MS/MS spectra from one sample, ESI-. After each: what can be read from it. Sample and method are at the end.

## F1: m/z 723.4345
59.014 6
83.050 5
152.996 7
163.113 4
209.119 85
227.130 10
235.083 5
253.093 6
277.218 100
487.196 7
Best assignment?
By mass alone: 59.014 C2H3O2-. Formula candidates: C38H64N2O9P- (100% of fragment height). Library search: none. Collision energy 27.5.

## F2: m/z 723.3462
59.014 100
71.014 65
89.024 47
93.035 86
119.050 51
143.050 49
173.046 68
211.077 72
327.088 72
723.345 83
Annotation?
By mass alone: 93.035 C6H5O-, 89.024 C3H5O3-, 71.014 C3H3O2-, 59.014 C2H3O2-. Commonly read as 93.035 (phenolate), 89.024 (lactate), though other structures fit. Formula candidates: C33H55O17- (92% of fragment height). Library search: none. Collision energy 27.5.

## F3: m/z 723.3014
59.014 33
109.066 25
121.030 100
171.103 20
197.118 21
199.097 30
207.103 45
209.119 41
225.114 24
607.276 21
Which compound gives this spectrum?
Ion formula probably C39H47O13-. Estimated probability 0.83. Collision energy 27.5.
Assigned peaks: 59.014 = C2H3O2-; 109.066 = C7H9O-; 121.030 = C7H5O2-; 171.103 = C9H15O3-; 197.118 = C11H17O3-; 199.097 = C10H15O4-; 207.103 = C12H15O3-; 209.119 = C12H17O3-; 225.114 = C12H17O4-; 607.276 = C31H43O12-

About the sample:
Study organism: Prunus persica
Mass spectrometer: Q Exactive
Study: Reference metabolome of Prunus persica, several tissues, redundant spectra removed
